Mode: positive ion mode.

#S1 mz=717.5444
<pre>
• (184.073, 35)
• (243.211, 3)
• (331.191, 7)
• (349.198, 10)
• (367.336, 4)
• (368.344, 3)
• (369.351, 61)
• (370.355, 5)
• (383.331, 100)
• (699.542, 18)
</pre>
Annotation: Candidate ion formulas, none certain: C39H77N2O7S+ (86% of fragment height). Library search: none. Retention 7.1 min.

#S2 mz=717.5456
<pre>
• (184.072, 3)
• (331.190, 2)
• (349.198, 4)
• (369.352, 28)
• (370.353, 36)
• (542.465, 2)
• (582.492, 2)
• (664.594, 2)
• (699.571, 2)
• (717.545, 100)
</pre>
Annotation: Best ion formula, uncertain: C45H74NaO5+. Another ion of the same compound would help confirm this. Retention 7.6 min.

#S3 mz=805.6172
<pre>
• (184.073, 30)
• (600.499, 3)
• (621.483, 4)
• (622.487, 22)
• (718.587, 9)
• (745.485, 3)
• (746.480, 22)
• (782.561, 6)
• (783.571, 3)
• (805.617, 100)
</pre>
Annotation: Best ion formula, uncertain: C45H87N2NaO6P+. Another ion of the same compound would help confirm this. Retention 6.2 min.

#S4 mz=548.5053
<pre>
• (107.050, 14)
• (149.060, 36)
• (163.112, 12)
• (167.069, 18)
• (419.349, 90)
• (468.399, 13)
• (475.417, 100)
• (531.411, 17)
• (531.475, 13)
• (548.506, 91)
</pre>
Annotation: [M+NH4]+ of C35H62O3; probably Irganox 1076, CCCCCCCCCCCCCCCCCCOC(=O)CCc1cc(C(C)(C)C)c(O)c(C(C)(C)C)c1 or a near isomer. Likely class: Fatty Acyls. Confidence 0.86. Retention 9.7 min.
Ranked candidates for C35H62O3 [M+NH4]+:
38% Irganox 1076, CCCCCCCCCCCCCCCCCCOC(=O)CCc1cc(C(C)(C)C)c(O)c(C(C)(C)C)c1
3% octadecyl 3-(2,3-ditert-butyl-4-hydroxyphenyl)propanoate, CCCCCCCCCCCCCCCCCCOC(=O)CCc1ccc(O)c(C(C)(C)C)c1C(C)(C)C
59% none of these
Fragment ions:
107.050 = C7H7O+
149.060 = C9H9O2+
163.112 = C11H15O+
475.417 = C31H55O3+
531.475 = C35H63O3+
548.506 = C35H66NO3+ (precursor)

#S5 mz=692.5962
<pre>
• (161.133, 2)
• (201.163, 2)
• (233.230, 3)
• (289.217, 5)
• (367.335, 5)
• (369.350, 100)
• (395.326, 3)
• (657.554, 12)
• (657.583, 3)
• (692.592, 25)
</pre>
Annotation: A weak lead: CE 19:4;O, C46H74O3, [M+NH4]+. Confidence 0.88. Retention 9.1 min.
Fragment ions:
289.217 = C19H29O2+
367.335 = C27H43+
369.350 = C27H45+
692.592 = C46H78NO3+ (precursor)

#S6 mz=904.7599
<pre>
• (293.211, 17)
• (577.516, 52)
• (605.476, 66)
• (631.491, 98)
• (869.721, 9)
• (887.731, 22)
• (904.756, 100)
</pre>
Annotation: Best ion formula, uncertain: C55H102NO8+. Retention 9.0 min.
Fragment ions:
293.211 = C18H29O3+
577.516 = C37H69O4+
605.476 = C37H65O6+
631.491 = C39H67O6+
869.721 = C55H97O7+
887.731 = C55H99O8+
904.756 = C55H102NO8+ (precursor)

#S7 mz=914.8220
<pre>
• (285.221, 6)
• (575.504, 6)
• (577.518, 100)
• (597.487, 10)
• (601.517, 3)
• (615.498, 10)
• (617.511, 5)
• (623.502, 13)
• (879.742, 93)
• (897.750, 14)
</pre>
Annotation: Best ion formula, uncertain: C58H108NO6+. Retention 9.4 min.

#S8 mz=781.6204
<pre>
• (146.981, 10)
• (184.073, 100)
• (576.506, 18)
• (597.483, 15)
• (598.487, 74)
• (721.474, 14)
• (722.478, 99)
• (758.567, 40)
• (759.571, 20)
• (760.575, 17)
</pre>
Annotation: A weak lead: SM 40:4;O2, C45H85N2O6P, [M+H]+. Retention 6.3 min.

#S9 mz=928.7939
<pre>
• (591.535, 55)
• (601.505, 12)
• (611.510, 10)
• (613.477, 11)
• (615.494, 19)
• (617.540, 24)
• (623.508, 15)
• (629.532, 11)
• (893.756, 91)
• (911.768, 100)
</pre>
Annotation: Losses from the precursor: NH3 to 911.768, H2O + NH3 to 893.756. No confident formula. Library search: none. Retention 9.6 min.

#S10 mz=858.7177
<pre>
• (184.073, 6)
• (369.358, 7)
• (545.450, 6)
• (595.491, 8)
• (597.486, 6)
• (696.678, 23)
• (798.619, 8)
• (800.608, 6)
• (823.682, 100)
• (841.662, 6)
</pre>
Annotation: Best ion formula, uncertain: C46H100NO12+. Another ion of the same compound would help confirm this. Retention 8.5 min.

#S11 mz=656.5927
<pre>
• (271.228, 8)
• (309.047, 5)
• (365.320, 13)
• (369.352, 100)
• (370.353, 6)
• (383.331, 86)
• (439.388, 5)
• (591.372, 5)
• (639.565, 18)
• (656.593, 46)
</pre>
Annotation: Losses from the precursor: NH3 to 639.565. Candidate ion formulas, none certain: C42H78N3S+ (72% of fragment height). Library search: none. Retention 9.6 min.

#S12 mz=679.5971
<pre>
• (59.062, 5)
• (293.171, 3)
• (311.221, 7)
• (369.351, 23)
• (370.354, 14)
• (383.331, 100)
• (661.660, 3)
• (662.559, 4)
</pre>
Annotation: Ion formula C41H79N2O5+; adduct and structure open. Another ion of the same compound would help confirm this. Retention 8.2 min.

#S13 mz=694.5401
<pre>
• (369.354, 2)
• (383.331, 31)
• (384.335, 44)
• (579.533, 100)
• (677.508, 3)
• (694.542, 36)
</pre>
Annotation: Ion formula C37H77NO8P+; adduct and structure open. Retention 7.0 min.

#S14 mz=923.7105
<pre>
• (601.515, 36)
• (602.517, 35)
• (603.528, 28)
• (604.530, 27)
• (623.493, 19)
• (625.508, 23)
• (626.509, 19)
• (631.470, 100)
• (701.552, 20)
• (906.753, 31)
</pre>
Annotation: Best ion formula, uncertain: C59H96NaO6+. Another ion of the same compound would help confirm this. Retention 10.0 min.

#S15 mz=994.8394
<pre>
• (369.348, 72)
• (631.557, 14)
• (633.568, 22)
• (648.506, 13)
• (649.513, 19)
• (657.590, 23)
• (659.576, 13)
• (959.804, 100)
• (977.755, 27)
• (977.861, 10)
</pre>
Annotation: Losses from the precursor: H2O + NH3 to 959.804. No confident formula. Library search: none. Retention 9.8 min.

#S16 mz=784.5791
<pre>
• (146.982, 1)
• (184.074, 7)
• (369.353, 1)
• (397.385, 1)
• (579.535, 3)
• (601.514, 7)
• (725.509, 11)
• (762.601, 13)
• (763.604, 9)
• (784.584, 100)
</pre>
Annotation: Ion formula C42H84NNaO8P+; adduct and structure open. Likely class: Glycerophospholipids. Confidence 0.95. Retention 7.3 min.
Fragment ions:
146.982 = C2H5NaO4P+
369.353 = C27H45+
397.385 = C29H49+
725.509 = C39H75NaO8P+
784.584 = C42H84NNaO8P+ (precursor)

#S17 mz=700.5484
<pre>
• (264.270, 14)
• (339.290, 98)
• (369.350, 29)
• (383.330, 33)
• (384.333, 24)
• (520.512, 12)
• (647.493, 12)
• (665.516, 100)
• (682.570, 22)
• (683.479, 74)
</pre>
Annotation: Losses from the precursor: H2O + NH3 to 665.516. No confident formula. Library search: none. Retention 6.1 min.

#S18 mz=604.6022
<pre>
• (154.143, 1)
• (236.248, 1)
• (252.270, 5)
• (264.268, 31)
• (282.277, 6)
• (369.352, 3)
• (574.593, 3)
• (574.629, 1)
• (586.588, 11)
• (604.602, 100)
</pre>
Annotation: Ion formula C40H78NO2+; adduct and structure open. A better scan would help confirm this. Confidence 0.97. Retention 8.5 min.
Fragment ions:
252.270 = C17H34N+
264.268 = C18H34N+
574.593 = C39H76NO+
604.602 = C40H78NO2+ (precursor)

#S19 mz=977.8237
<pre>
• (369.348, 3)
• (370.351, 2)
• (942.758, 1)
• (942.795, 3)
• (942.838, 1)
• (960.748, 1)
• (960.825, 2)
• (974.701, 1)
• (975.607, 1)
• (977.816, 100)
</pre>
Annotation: No confident formula. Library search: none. Retention 10.0 min.

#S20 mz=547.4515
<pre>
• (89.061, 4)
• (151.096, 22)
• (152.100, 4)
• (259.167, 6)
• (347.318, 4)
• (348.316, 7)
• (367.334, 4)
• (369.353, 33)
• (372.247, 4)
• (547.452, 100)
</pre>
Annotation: Best ion formula, uncertain: C38H59O2+. Retention 8.1 min.

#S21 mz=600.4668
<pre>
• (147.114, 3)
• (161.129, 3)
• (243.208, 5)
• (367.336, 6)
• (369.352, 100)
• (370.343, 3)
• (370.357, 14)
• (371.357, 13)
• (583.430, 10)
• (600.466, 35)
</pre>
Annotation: Best ion formula, uncertain: C30H66NO10+. This spectrum alone may not be enough to confirm it. Retention 6.1 min.

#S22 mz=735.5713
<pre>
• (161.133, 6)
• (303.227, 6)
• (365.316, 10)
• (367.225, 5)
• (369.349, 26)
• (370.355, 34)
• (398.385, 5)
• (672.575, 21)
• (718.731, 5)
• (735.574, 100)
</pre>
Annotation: Best ion formula, uncertain: C49H76NaO3+. Another ion of the same compound would help confirm this. Retention 9.7 min.

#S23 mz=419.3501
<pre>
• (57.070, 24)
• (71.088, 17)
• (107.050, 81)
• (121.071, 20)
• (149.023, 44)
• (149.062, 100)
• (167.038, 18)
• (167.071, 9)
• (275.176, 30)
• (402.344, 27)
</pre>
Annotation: Ion formula C27H47O3+; adduct and structure open. A better scan would help confirm this. Retention 8.2 min.

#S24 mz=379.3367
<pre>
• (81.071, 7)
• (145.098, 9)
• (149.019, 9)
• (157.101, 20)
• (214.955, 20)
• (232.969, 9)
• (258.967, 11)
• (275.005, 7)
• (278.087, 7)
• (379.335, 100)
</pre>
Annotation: Best ion formula, uncertain: C28H43+. This spectrum alone may not be enough to confirm it. Retention 9.1 min.

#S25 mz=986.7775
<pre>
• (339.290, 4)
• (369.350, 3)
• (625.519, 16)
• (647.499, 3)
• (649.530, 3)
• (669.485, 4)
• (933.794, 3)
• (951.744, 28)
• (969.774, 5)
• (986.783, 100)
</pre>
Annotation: Losses from the precursor: H2O + NH3 to 951.744. No confident formula. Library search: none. Retention 9.2 min.

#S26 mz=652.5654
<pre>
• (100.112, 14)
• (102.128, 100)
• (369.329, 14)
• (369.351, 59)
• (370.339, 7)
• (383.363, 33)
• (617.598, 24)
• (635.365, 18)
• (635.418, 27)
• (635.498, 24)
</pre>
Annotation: Best ion formula, uncertain: C43H74NO3+. Confidence 0.50. Retention 7.5 min.
Fragment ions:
369.351 = C27H45+

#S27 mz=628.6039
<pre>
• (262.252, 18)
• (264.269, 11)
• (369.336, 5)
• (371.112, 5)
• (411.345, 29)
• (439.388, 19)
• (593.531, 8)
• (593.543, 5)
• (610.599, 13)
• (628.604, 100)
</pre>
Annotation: Ion formula C42H78NO2+; adduct and structure open. A better scan would help confirm this. Retention 8.2 min.

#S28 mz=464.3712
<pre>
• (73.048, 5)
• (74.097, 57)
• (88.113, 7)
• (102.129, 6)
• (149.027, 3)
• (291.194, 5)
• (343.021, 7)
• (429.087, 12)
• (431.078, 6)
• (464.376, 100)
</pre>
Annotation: Best ion formula, uncertain: C28H50NO4+. Confidence 0.76. Retention 9.7 min.
Fragment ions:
74.097 = C4H12N+
88.113 = C5H14N+
102.129 = C6H16N+
464.376 = C28H50NO4+ (precursor)

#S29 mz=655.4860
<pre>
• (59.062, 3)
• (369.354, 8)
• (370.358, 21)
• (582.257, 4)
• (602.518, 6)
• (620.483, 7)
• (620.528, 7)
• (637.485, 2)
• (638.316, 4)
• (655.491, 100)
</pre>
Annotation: Best ion formula, uncertain: C39H68NaO6+. Retention 6.2 min.
Fragment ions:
369.354 = C27H45+
637.485 = C39H66NaO5+
655.491 = C39H68NaO6+ (precursor)

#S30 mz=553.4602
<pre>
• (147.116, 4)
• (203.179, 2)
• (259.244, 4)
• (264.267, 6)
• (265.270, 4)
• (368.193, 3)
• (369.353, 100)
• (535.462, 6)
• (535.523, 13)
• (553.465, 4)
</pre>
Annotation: Candidate ion formulas, none certain: C37H61O3+ (46% of fragment height). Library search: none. Retention 7.6 min.

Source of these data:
Organism: Rattus norvegicus
Time: 52 weeks of diet
Feeding state: Fast
Treatment: caloric restriction 40%
Genotype: low capacity runner
Method: reversed phase LC-QTOF
Material: plasma
Title: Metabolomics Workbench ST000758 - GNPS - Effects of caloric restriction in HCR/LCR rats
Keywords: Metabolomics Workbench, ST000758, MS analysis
